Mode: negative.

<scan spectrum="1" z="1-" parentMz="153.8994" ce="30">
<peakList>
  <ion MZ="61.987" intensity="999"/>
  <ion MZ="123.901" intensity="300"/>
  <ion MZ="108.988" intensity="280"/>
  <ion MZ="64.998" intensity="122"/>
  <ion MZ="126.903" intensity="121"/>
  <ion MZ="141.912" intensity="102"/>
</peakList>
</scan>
Reads as inorganic or metal-containing ion. RT = 5.0 min

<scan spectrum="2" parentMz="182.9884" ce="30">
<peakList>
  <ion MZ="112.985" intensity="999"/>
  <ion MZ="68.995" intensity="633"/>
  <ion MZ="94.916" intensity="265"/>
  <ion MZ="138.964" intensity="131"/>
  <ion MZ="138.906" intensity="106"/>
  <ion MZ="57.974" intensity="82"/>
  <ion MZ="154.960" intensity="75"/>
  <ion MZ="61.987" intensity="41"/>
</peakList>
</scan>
Reads as inorganic or metal-containing ion. This scan alone may not settle the call. RT = 5.0 min

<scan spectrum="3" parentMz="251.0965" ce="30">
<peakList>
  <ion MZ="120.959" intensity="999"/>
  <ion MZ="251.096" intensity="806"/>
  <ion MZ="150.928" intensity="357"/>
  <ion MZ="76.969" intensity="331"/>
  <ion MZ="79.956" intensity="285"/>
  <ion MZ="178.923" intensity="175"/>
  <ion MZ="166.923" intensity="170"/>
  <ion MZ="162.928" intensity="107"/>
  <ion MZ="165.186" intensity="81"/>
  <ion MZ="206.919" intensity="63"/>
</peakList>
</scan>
Ion formula C10H19O5S-; adduct and structure open. This scan alone may not settle the call. RT = 5.0 min

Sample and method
Sample origin: Homo sapiens
MS platform: Thermo Q Exactive Orbitrap
Treatment: normoxia (control)
Material: cultured cells
Method: negative mode, reversed phase
Time: 24 h
Strain: 5637 bladder cancer cell line
Sample: sample source: 5637 cells
Title: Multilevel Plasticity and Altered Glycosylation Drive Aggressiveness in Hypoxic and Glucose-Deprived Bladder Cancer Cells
